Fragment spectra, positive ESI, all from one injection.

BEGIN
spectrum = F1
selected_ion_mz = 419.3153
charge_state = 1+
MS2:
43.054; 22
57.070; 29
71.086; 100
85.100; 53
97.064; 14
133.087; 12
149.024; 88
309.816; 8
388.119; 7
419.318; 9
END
[M+H]+ of C26H42O4; a weak lead is Diisononyl phthalate, CC(C)CCCCCCOC(=O)c1ccccc1C(=O)OCCCCCCC(C)C or something close to it. Class: Benzene and substituted derivatives.
Ranked candidates for C26H42O4 [M+H]+: Diisononyl phthalate, CC(C)CCCCCCOC(=O)c1ccccc1C(=O)OCCCCCCC(C)C (0.67); Bis(3,5,5-trimethylhexyl) phthalate, CC(CCOC(=O)c1ccccc1C(=O)OCCC(C)CC(C)(C)C)CC(C)(C)C (0.08); something else (0.25)
Peak formulas, by exact mass: 43.054: C3H7+; 57.070: C4H9+; 71.086: C5H11+; 85.100: C6H13+; 97.064: C6H9O+; 149.024: C8H5O3+; 419.318: precursor

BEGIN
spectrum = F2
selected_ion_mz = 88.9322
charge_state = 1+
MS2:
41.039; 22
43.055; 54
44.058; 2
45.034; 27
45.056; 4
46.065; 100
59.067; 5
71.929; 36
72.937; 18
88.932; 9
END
Likely iron adduct ion: FeHO2+.

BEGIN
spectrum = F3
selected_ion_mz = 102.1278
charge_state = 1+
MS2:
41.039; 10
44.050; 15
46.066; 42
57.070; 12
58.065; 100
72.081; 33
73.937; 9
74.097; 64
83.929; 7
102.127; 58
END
[M+H]+ of C6H15N, probably Triethylamine, CCN(CC)CC. Class: Organonitrogen compounds.
Ranked candidates for C6H15N [M+H]+: Triethylamine, CCN(CC)CC (0.80); something else (0.20)
Peak formulas, by exact mass: 41.039: C3H5+ (loss of C3H11N); 44.050: C2H6N+ (loss of C4H10); 46.066: C2H8N+ (loss of C4H8); 57.070: C4H9+ (loss of C2H7N); 58.065: C3H8N+ (loss of C3H8); 72.081: C4H10N+ (loss of C2H6); 74.097: C4H12N+ (loss of C2H4); 102.127: precursor

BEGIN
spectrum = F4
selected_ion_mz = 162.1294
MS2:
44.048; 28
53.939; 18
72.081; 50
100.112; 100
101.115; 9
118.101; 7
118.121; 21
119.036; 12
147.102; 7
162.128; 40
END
Small ions: 100.112 C6H14N+, 72.081 C4H10N+.

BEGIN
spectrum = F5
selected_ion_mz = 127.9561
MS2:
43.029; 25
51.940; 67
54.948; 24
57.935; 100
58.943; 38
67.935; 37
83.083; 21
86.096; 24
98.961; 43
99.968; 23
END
Likely inorganic or metal-containing ion.

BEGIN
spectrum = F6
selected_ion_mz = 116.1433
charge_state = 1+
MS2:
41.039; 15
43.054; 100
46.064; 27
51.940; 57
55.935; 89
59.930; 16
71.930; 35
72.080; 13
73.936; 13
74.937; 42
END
Likely formula C7H17N ([M+H]+, ion C7H18N+). Some main peaks are unassigned, so the spectrum may be mixed.

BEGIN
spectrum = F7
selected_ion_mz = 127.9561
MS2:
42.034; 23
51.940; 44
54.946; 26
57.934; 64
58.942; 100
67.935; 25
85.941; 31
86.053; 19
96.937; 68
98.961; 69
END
Likely inorganic or metal-containing ion.

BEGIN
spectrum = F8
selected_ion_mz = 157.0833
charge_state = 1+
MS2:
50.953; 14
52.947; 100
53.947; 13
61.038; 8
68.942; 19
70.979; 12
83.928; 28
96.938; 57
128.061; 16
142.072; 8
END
Likely inorganic or metal-containing ion.

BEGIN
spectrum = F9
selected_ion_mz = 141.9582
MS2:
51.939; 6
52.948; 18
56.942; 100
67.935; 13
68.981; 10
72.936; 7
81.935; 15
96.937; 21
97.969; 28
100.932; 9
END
Likely inorganic or metal-containing ion.

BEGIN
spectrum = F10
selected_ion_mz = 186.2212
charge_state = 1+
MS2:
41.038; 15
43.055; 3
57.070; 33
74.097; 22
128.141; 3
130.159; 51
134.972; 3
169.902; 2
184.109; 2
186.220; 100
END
Tentative composition C12H28N+. This spectrum alone may not be enough to confirm it.
Peak formulas, by exact mass: 41.038: C3H5+ (loss of C9H23N); 57.070: C4H9+ (loss of C8H19N); 74.097: C4H12N+ (loss of C8H16); 130.159: C8H20N+ (loss of C4H8); 186.220: precursor

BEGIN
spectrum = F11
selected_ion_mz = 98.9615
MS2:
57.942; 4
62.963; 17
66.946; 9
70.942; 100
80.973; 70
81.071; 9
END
Likely inorganic or metal-containing ion.

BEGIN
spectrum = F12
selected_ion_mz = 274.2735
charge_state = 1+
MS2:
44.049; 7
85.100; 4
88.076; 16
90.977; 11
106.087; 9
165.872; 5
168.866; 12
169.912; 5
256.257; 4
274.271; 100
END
Small ions: 106.087 C4H12NO2+, 88.076 C4H10NO+, 85.100 C6H13+, 44.049 C2H6N+.

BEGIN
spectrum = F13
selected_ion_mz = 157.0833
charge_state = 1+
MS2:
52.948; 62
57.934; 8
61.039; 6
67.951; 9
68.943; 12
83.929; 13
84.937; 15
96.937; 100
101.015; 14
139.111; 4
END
Likely inorganic or metal-containing ion.

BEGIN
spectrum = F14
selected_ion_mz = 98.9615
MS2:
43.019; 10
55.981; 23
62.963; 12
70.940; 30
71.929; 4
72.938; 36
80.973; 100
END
Likely inorganic or metal-containing ion.

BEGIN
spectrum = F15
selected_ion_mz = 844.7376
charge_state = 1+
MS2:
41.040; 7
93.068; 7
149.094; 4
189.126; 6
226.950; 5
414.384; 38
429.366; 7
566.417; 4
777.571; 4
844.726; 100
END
Tentative composition C53H98NO6+.

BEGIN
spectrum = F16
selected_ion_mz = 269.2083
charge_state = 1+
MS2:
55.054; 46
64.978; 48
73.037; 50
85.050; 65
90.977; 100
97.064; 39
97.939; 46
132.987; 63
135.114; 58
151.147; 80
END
Small ions: 55.054 C4H7+.

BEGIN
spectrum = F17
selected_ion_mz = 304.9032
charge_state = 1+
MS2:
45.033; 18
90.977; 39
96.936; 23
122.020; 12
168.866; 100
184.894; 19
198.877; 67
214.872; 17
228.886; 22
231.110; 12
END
Likely inorganic or metal-containing ion.

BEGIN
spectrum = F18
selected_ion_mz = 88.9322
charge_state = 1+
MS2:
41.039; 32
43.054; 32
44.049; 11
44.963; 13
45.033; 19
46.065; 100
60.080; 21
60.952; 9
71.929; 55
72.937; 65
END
Likely iron adduct ion: FeHO2+.

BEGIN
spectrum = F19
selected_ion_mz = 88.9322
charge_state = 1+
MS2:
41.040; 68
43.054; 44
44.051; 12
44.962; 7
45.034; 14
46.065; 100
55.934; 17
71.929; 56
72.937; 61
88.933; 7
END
Likely iron adduct ion: FeHO2+.

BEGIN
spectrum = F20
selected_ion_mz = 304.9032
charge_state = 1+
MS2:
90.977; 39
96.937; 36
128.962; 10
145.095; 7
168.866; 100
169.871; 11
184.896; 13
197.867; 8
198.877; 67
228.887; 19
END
Likely inorganic or metal-containing ion.

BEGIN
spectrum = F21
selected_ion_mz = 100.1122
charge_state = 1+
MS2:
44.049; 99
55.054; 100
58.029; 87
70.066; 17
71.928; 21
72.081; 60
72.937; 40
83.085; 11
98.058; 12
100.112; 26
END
Tentative composition C6H14N+. This spectrum alone may not be enough to confirm it.
Ranked candidates for C6H13N [M+H]+: CC1CCCCN1 (0.09); Cyclohexylamine, NC1CCCCC1 (0.05); something else (0.86)
Peak formulas, by exact mass: 44.049: C2H6N+ (loss of C4H8); 55.054: C4H7+ (loss of C2H7N); 72.081: C4H10N+ (loss of C2H4); 83.085: C6H11+ (loss of NH3); 100.112: precursor

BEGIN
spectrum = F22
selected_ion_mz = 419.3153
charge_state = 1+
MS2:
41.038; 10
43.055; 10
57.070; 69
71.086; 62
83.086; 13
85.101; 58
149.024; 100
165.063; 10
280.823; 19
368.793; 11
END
[M+H]+ of C26H42O4; a weak lead is Diisononyl phthalate, CC(C)CCCCCCOC(=O)c1ccccc1C(=O)OCCCCCCC(C)C or something close to it. Class: Benzene and substituted derivatives.
Ranked candidates for C26H42O4 [M+H]+: Diisononyl phthalate, CC(C)CCCCCCOC(=O)c1ccccc1C(=O)OCCCCCCC(C)C (0.67); Bis(3,5,5-trimethylhexyl) phthalate, CC(CCOC(=O)c1ccccc1C(=O)OCCC(C)CC(C)(C)C)CC(C)(C)C (0.08); something else (0.25)
Peak formulas, by exact mass: 41.038: C3H5+; 57.070: C4H9+; 71.086: C5H11+; 85.101: C6H13+; 149.024: C8H5O3+

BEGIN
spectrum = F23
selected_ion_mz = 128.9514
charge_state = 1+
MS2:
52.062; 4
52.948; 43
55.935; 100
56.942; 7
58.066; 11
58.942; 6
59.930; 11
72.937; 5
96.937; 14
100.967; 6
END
Likely inorganic or metal-containing ion.

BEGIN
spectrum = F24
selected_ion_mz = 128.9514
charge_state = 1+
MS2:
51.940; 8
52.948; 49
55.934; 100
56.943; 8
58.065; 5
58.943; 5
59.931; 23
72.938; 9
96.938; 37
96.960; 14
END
Likely inorganic or metal-containing ion.

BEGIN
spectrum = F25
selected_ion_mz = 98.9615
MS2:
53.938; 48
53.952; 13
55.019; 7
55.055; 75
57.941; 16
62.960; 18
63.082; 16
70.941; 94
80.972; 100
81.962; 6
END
Likely inorganic or metal-containing ion.

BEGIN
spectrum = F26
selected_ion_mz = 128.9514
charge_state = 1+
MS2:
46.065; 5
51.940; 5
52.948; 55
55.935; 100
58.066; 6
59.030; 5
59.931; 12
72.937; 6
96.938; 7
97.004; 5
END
Likely inorganic or metal-containing ion.

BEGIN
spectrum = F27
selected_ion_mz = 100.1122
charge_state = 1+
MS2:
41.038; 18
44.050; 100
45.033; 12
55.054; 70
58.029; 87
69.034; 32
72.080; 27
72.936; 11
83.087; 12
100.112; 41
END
Tentative composition C6H14N+. This spectrum alone may not be enough to confirm it.
Ranked candidates for C6H13N [M+H]+: CC1CCCCN1 (0.09); Cyclohexylamine, NC1CCCCC1 (0.05); something else (0.86)
Peak formulas, by exact mass: 41.038: C3H5+ (loss of C3H9N); 44.050: C2H6N+ (loss of C4H8); 55.054: C4H7+ (loss of C2H7N); 72.080: C4H10N+ (loss of C2H4); 100.112: precursor

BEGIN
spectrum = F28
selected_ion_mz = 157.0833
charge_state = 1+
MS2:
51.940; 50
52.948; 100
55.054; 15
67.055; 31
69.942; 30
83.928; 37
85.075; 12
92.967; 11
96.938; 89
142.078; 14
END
Likely inorganic or metal-containing ion.

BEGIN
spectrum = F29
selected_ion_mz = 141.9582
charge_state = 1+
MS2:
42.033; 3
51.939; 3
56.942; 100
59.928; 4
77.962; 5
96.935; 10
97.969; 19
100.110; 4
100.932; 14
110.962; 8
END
Likely inorganic or metal-containing ion.

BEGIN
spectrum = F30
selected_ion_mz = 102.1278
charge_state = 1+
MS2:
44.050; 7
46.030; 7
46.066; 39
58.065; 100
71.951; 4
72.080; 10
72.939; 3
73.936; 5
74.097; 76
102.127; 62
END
[M+H]+ of C6H15N; best candidate, uncertain: Triethylamine, CCN(CC)CC. This spectrum alone may not be enough to confirm it.
Ranked candidates for C6H15N [M+H]+: Triethylamine, CCN(CC)CC (0.55); something else (0.45)
Peak formulas, by exact mass: 44.050: C2H6N+ (loss of C4H10); 46.066: C2H8N+ (loss of C4H8); 58.065: C3H8N+ (loss of C3H8); 72.080: C4H10N+ (loss of C2H6); 74.097: C4H12N+ (loss of C2H4); 102.127: precursor

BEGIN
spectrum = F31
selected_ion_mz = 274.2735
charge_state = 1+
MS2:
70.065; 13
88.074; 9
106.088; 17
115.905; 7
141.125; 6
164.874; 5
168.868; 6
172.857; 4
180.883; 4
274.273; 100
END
The ion is C16H36NO2+.

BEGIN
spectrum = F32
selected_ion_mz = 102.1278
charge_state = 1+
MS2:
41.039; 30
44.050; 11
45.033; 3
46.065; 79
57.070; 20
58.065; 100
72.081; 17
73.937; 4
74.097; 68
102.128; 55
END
[M+H]+ of C6H15N, probably Triethylamine, CCN(CC)CC. Class: Organonitrogen compounds.
Ranked candidates for C6H15N [M+H]+: Triethylamine, CCN(CC)CC (0.80); something else (0.20)
Peak formulas, by exact mass: 41.039: C3H5+ (loss of C3H11N); 44.050: C2H6N+ (loss of C4H10); 46.065: C2H8N+ (loss of C4H8); 57.070: C4H9+ (loss of C2H7N); 58.065: C3H8N+ (loss of C3H8); 72.081: C4H10N+ (loss of C2H6); 74.097: C4H12N+ (loss of C2H4); 102.128: precursor

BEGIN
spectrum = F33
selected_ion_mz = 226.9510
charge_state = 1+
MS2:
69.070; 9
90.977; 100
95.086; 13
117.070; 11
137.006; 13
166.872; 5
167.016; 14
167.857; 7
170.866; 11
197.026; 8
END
No annotation.

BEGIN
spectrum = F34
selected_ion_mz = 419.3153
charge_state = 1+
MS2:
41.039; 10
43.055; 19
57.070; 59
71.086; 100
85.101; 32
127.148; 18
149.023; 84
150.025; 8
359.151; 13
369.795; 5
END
Tentative composition C26H43O4+. This spectrum alone may not be enough to confirm it.
Peak formulas, by exact mass: 41.039: C3H5+; 43.055: C3H7+; 57.070: C4H9+; 71.086: C5H11+; 85.101: C6H13+; 127.148: C9H19+; 149.023: C8H5O3+

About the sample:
Organism or sample type: Homo sapiens
Acquired on: 6545 Q-TOF LC/MS
Data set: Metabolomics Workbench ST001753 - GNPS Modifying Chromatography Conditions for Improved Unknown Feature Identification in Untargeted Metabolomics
